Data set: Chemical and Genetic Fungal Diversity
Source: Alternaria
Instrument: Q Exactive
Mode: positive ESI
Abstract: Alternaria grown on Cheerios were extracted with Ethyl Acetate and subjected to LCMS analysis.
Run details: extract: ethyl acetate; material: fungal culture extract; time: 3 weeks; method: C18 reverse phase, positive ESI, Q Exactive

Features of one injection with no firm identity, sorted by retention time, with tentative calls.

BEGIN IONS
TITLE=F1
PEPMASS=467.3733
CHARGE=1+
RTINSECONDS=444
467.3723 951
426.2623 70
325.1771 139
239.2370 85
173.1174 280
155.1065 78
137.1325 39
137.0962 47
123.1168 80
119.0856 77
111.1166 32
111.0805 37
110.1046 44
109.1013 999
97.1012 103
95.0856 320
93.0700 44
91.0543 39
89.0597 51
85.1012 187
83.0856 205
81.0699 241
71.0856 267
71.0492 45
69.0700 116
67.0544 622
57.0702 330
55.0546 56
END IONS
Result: Tentative composition C28H51O5+.
Peaks: 467.3723 C28H51O5+ precursor; 239.2370 C16H31O+; 173.1174 C9H17O3+; 155.1065 C9H15O2+; 137.0962 C9H13O+; 123.1168 C9H15+; 119.0856 C9H11+; 109.1013 C8H13+; 97.1012 C7H13+; 95.0856 C7H11+; 93.0700 C7H9+; 85.1012 C6H13+; 83.0856 C6H11+; 81.0699 C6H9+; 71.0856 C5H11+; 71.0492 C4H7O+; 69.0700 C5H9+; 67.0544 C5H7+; 57.0702 C4H9+; 55.0546 C4H7+

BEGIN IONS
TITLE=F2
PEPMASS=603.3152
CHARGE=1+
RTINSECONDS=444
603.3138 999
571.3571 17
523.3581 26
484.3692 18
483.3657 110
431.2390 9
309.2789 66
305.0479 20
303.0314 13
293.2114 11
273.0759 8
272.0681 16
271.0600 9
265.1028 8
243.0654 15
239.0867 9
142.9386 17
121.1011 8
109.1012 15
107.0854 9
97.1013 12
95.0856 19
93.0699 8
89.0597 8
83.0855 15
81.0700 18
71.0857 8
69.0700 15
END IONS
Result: Losses from the precursor: SO3 to 523.3581. Fragments with one fitting formula: 109.1012 C8H13+, 107.0854 C8H11+, 97.1013 C7H13+, 95.0856 C7H11+, 93.0699 C7H9+, 89.0597 C4H9O2+, 83.0855 C6H11+, 81.0700 C6H9+, 71.0857 C5H11+, 69.0700 C5H9+. No formula scored well. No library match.

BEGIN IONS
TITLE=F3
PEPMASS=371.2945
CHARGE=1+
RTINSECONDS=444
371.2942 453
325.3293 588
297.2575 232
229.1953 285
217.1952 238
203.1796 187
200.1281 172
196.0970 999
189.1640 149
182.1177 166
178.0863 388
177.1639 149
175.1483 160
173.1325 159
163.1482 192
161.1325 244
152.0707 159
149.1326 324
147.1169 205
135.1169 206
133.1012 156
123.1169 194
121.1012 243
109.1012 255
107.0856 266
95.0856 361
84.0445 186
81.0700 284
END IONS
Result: Ion formula C25H39O2+; adduct and structure open. A better scan would help confirm this.
Peaks: 371.2942 C25H39O2+ precursor; 297.2575 C22H33+ loss of C3H6O2; 229.1953 C17H25+; 217.1952 C16H25+; 203.1796 C15H23+; 189.1640 C14H21+; 177.1639 C13H21+; 175.1483 C13H19+; 173.1325 C13H17+; 163.1482 C12H19+; 161.1325 C12H17+; 149.1326 C11H17+; 147.1169 C11H15+; 135.1169 C10H15+; 133.1012 C10H13+; 123.1169 C9H15+; 109.1012 C8H13+; 107.0856 C8H11+; 95.0856 C7H11+; 81.0700 C6H9+

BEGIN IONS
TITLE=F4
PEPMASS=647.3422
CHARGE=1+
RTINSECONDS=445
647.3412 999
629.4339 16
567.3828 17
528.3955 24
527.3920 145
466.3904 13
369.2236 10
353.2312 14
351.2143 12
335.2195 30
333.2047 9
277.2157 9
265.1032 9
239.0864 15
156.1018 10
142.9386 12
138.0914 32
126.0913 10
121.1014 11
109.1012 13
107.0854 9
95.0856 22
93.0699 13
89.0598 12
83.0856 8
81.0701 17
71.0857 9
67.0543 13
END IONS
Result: Fragments with one fitting formula: 156.1018 C8H14NO2+, 138.0914 C8H12NO+, 126.0913 C7H12NO+, 109.1012 C8H13+, 107.0854 C8H11+, 95.0856 C7H11+, 93.0699 C7H9+, 89.0598 C4H9O2+, 83.0856 C6H11+, 81.0701 C6H9+, 71.0857 C5H11+, 67.0543 C5H7+. No formula scored well. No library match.

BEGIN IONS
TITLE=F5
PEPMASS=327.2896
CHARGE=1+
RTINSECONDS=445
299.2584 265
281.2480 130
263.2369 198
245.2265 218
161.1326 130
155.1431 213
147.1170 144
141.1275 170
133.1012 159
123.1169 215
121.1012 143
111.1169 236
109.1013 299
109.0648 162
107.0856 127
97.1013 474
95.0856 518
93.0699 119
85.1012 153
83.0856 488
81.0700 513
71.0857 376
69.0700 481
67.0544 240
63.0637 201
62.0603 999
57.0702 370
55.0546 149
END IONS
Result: Ion formula C20H39O3+; adduct and structure open.
Peaks: 299.2584 C18H35O3+ loss of C2H4; 281.2480 C18H33O2+ loss of C2H6O; 263.2369 C18H31O+ loss of C2H8O2; 245.2265 C18H29+ loss of C2H10O3; 161.1326 C12H17+; 155.1431 C10H19O+; 147.1170 C11H15+; 141.1275 C9H17O+; 133.1012 C10H13+; 123.1169 C9H15+; 111.1169 C8H15+; 109.1013 C8H13+; 109.0648 C7H9O+; 107.0856 C8H11+; 97.1013 C7H13+; 95.0856 C7H11+; 93.0699 C7H9+; 85.1012 C6H13+; 83.0856 C6H11+; 81.0700 C6H9+; 71.0857 C5H11+; 69.0700 C5H9+; 67.0544 C5H7+; 57.0702 C4H9+; 55.0546 C4H7+

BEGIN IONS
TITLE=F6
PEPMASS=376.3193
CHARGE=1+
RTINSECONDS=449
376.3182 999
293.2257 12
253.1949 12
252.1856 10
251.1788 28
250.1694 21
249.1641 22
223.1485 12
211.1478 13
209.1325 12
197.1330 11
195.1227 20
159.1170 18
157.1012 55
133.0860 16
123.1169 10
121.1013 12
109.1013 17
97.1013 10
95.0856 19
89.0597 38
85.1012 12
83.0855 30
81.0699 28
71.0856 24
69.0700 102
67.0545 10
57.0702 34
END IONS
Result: Tentative composition C22H43NNaO2+. Another ion of the same compound would help confirm this.
Peaks: 376.3182 C22H43NNaO2+ precursor; 159.1170 C12H15+; 123.1169 C9H15+; 109.1013 C8H13+; 97.1013 C7H13+; 95.0856 C7H11+; 85.1012 C6H13+; 83.0855 C6H11+; 81.0699 C6H9+; 71.0856 C5H11+; 69.0700 C5H9+; 67.0545 C5H7+; 57.0702 C4H9+

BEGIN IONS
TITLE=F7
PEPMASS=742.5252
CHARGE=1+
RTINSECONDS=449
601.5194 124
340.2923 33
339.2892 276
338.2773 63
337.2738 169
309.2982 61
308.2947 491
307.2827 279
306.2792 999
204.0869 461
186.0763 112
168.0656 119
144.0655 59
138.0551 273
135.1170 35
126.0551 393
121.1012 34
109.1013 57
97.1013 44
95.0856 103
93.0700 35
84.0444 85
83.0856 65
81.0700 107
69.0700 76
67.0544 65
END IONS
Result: Tentative formulas, best first: C44H72NO8+, score 0.76. The first would be C44H71NO8 as [M+H]+. Assuming C44H72NO8+: peaks explained: 601.5194 C39H69O4+, 339.2892 C21H39O3+, 337.2738 C21H37O3+, 308.2947 C20H38NO+, 306.2792 C20H36NO+, 204.0869 C8H14NO5+, 186.0763 C8H12NO4+, 168.0656 C8H10NO3+, 144.0655 C6H10NO3+, 138.0551 C7H8NO2+, 126.0551 C6H8NO2+, 109.1013 C8H13+, 97.1013 C7H13+, 95.0856 C7H11+, 84.0444 C4H6NO+, 83.0856 C6H11+, 81.0700 C6H9+, 69.0700 C5H9+, 67.0544 C5H7+. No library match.

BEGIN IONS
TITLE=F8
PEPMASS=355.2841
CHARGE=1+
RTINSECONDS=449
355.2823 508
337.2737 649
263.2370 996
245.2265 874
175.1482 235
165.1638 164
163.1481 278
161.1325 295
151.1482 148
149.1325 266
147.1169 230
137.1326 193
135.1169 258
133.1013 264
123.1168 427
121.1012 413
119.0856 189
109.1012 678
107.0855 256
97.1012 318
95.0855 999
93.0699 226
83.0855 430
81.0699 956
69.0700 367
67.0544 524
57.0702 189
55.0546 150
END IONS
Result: C21H39O4+; most likely C21H38O4 as [M+H]+. No structure assigned.
Peaks: 355.2823 C21H39O4+ precursor; 337.2737 C21H37O3+ loss of H2O; 263.2370 C18H31O+ loss of C3H8O3; 245.2265 C18H29+; 175.1482 C13H19+; 165.1638 C12H21+; 163.1481 C12H19+; 161.1325 C12H17+; 151.1482 C11H19+; 149.1325 C11H17+; 147.1169 C11H15+; 137.1326 C10H17+; 135.1169 C10H15+; 133.1013 C10H13+; 123.1168 C9H15+; 119.0856 C9H11+; 109.1012 C8H13+; 107.0855 C8H11+; 97.1012 C7H13+; 95.0855 C7H11+; 93.0699 C7H9+; 83.0855 C6H11+; 81.0699 C6H9+; 69.0700 C5H9+; 67.0544 C5H7+; 57.0702 C4H9+; 55.0546 C4H7+

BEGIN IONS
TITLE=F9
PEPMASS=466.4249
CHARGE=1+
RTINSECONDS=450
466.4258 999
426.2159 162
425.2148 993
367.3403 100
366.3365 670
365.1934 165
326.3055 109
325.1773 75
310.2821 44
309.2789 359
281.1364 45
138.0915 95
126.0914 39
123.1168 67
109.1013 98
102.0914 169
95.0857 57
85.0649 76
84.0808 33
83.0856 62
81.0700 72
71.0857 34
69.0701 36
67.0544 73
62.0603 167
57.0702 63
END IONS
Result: C29H56NO3+; most likely C29H55NO3 as [M+H]+. No structure assigned.
Peaks: 466.4258 C29H56NO3+ precursor; 366.3365 C23H44NO2+; 326.3055 C20H40NO2+; 309.2789 C20H37O2+; 138.0915 C8H12NO+; 123.1168 C9H15+; 109.1013 C8H13+; 102.0914 C5H12NO+; 95.0857 C7H11+; 85.0649 C5H9O+; 83.0856 C6H11+; 81.0700 C6H9+; 67.0544 C5H7+; 62.0603 C2H8NO+; 57.0702 C4H9+
Ranked candidates for C29H55NO3 [M+H]+: 12% CCCCCCCCC=CCCCCCCCC(=O)OCCN1C(C)(C)CC(O)CC1(C)C (in silico); 88% none of these

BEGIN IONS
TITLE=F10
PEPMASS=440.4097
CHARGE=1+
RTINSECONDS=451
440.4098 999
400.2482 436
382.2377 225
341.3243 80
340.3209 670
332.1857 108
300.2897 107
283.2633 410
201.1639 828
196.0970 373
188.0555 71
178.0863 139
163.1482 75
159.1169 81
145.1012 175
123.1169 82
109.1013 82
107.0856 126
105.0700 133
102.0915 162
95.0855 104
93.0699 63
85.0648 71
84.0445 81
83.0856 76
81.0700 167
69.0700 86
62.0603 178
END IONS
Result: Tentative composition C27H54NO3+.
Peaks: 440.4098 C27H54NO3+ precursor; 340.3209 C21H42NO2+; 300.2897 C18H38NO2+; 283.2633 C18H35O2+; 201.1639 C15H21+; 163.1482 C12H19+; 159.1169 C12H15+; 145.1012 C11H13+; 123.1169 C9H15+; 109.1013 C8H13+; 107.0856 C8H11+; 105.0700 C8H9+; 102.0915 C5H12NO+; 95.0855 C7H11+; 93.0699 C7H9+; 85.0648 C5H9O+; 84.0445 C4H6NO+; 83.0856 C6H11+; 81.0700 C6H9+; 69.0700 C5H9+; 62.0603 C2H8NO+
Ranked candidates for C27H53NO3 [M+H]+: 14% CCCCCCCCCCCCCCCC(=O)OCCN1C(C)(C)CC(O)CC1(C)C (in silico); 86% none of these

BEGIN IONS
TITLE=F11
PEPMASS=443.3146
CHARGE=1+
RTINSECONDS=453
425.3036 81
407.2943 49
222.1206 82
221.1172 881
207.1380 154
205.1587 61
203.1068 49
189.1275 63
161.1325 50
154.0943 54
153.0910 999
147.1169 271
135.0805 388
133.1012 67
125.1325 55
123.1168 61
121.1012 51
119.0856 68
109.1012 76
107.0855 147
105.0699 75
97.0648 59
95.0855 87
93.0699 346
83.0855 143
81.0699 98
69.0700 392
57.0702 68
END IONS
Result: C28H43O4+; most likely C28H42O4 as [M+H]+. No structure assigned.
Peaks: 407.2943 C28H39O2+ loss of 2 H2O; 221.1172 C13H17O3+; 207.1380 C13H19O2+; 205.1587 C14H21O+; 203.1068 C13H15O2+; 189.1275 C13H17O+; 161.1325 C12H17+; 153.0910 C9H13O2+; 147.1169 C11H15+; 135.0805 C9H11O+; 133.1012 C10H13+; 125.1325 C9H17+; 123.1168 C9H15+; 119.0856 C9H11+; 109.1012 C8H13+; 107.0855 C8H11+; 105.0699 C8H9+; 97.0648 C6H9O+; 95.0855 C7H11+; 93.0699 C7H9+; 83.0855 C6H11+; 81.0699 C6H9+; 69.0700 C5H9+; 57.0702 C4H9+

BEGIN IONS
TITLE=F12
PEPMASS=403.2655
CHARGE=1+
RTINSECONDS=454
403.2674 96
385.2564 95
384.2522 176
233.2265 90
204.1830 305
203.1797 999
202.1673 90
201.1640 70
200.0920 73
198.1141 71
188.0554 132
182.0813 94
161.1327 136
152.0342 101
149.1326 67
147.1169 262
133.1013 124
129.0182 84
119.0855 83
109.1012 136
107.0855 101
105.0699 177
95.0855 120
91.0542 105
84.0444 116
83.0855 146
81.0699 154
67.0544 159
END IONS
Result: Fragments with one fitting formula: 161.1327 C12H17+, 149.1326 C11H17+, 147.1169 C11H15+, 133.1013 C10H13+, 129.0182 C5H5O4+, 119.0855 C9H11+, 109.1012 C8H13+, 107.0855 C8H11+, 105.0699 C8H9+, 95.0855 C7H11+, 91.0542 C7H7+, 84.0444 C4H6NO+, 83.0855 C6H11+, 81.0699 C6H9+, 67.0544 C5H7+. No formula scored well. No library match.

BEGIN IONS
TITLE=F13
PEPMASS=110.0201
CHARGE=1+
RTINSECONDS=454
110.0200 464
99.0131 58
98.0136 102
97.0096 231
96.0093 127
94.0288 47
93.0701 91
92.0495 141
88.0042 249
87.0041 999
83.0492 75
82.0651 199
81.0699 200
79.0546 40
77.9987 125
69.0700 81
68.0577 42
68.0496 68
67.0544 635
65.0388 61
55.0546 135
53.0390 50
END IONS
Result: Probably not a sample metabolite as such: magnesium adduct ion, MgC2H4N3O+. A better scan would help confirm this.

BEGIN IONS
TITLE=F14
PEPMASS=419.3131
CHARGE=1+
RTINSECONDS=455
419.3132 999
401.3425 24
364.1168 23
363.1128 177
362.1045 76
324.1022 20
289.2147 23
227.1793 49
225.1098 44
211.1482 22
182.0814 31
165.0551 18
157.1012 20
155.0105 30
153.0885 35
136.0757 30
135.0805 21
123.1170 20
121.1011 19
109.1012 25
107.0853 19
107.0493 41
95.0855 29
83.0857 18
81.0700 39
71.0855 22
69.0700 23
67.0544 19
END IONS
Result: Fragments with one fitting formula: 157.1012 C12H13+, 136.0757 C8H10NO+, 135.0805 C9H11O+, 123.1170 C9H15+, 109.1012 C8H13+, 107.0853 C8H11+, 107.0493 C7H7O+, 95.0855 C7H11+, 83.0857 C6H11+, 81.0700 C6H9+, 71.0855 C5H11+, 69.0700 C5H9+, 67.0544 C5H7+. Commonly read as 136.0757 (tyrosine immonium), though other structures fit. No formula scored well. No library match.

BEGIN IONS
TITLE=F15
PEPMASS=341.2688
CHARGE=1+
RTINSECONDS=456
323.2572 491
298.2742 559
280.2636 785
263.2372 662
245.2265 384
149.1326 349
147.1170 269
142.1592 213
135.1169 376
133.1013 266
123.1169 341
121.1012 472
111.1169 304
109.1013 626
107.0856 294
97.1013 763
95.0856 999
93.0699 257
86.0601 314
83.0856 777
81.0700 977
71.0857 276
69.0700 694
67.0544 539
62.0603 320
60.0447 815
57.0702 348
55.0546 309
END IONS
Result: C20H37O4+; most likely C20H36O4 as [M+H]+. No structure assigned.
Peaks: 323.2572 C20H35O3+ loss of H2O; 263.2372 C18H31O+ loss of C2H6O3; 245.2265 C18H29+ loss of C2H8O4; 149.1326 C11H17+; 147.1170 C11H15+; 135.1169 C10H15+; 133.1013 C10H13+; 123.1169 C9H15+; 111.1169 C8H15+; 109.1013 C8H13+; 107.0856 C8H11+; 97.1013 C7H13+; 95.0856 C7H11+; 93.0699 C7H9+; 83.0856 C6H11+; 81.0700 C6H9+; 71.0857 C5H11+; 69.0700 C5H9+; 67.0544 C5H7+; 57.0702 C4H9+; 55.0546 C4H7+

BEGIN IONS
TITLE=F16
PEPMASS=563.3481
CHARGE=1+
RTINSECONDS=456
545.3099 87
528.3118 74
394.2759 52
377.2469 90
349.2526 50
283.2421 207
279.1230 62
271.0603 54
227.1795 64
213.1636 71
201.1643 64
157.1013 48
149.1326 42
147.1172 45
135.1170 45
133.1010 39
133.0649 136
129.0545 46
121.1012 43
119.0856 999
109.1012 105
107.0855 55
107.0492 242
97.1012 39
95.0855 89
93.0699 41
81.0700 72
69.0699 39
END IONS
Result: C34H47N2O5+; most likely C34H43NO5 as [M+NH4]+. No structure assigned.
Peaks: 528.3118 C34H42NO4+ loss of H2O + NH3; 377.2469 C26H33O2+; 349.2526 C25H33O+; 283.2421 C21H31+; 279.1230 C15H19O5+; 271.0603 C15H11O5+; 227.1795 C17H23+; 213.1636 C16H21+; 201.1643 C15H21+; 157.1013 C12H13+; 149.1326 C11H17+; 147.1172 C11H15+; 135.1170 C10H15+; 133.0649 C9H9O+; 129.0545 C6H9O3+; 119.0856 C9H11+; 109.1012 C8H13+; 107.0855 C8H11+; 107.0492 C7H7O+; 95.0855 C7H11+; 93.0699 C7H9+; 81.0700 C6H9+

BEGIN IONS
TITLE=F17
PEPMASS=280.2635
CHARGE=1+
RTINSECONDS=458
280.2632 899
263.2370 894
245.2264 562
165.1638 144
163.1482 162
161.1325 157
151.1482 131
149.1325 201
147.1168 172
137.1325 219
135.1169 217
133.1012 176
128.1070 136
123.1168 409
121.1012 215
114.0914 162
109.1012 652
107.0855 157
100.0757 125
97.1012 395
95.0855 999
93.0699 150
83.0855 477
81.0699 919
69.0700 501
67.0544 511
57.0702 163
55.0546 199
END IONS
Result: Tentatively the lipid FA 18:2 amide (C18H33NO, [M+H]+).
Peaks: 280.2632 C18H34NO+ precursor; 263.2370 C18H31O+ loss of NH3; 245.2264 C18H29+ loss of H2O + NH3; 165.1638 C12H21+; 163.1482 C12H19+; 151.1482 C11H19+; 149.1325 C11H17+; 147.1168 C11H15+; 137.1325 C10H17+; 135.1169 C10H15+; 133.1012 C10H13+; 128.1070 C7H14NO+; 123.1168 C9H15+; 114.0914 C6H12NO+; 109.1012 C8H13+; 107.0855 C8H11+; 100.0757 C5H10NO+; 97.1012 C7H13+; 95.0855 C7H11+; 93.0699 C7H9+; 83.0855 C6H11+; 81.0699 C6H9+; 69.0700 C5H9+; 67.0544 C5H7+; 57.0702 C4H9+; 55.0546 C4H7+

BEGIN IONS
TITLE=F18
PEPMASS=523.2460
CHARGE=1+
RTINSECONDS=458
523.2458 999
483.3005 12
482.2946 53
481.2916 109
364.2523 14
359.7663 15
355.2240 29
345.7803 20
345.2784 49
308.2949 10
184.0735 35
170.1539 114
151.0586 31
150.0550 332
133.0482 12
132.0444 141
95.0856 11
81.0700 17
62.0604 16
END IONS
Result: Ion formula C29H40KO6+; adduct and structure open. Another ion of the same compound would help confirm this.

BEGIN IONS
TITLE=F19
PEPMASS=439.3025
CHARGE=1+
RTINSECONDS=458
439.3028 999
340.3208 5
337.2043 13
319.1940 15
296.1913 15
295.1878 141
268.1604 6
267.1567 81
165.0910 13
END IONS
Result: C23H44NaO6+; most likely C23H44O6 as [M+Na]+. No structure assigned. A better scan would help confirm this.
Peaks: 439.3028 C23H44NaO6+ precursor; 295.1878 C15H28NaO4+; 267.1567 C13H24NaO4+; 165.0910 C10H13O2+
Ranked candidates for C23H44O6 [M+Na]+: 19% [2,2-bis(hydroxymethyl)-3-octanoyloxypropyl] decanoate, CCCCCCCCCC(=O)OCC(CO)(CO)COC(=O)CCCCCCC; 81% none of these
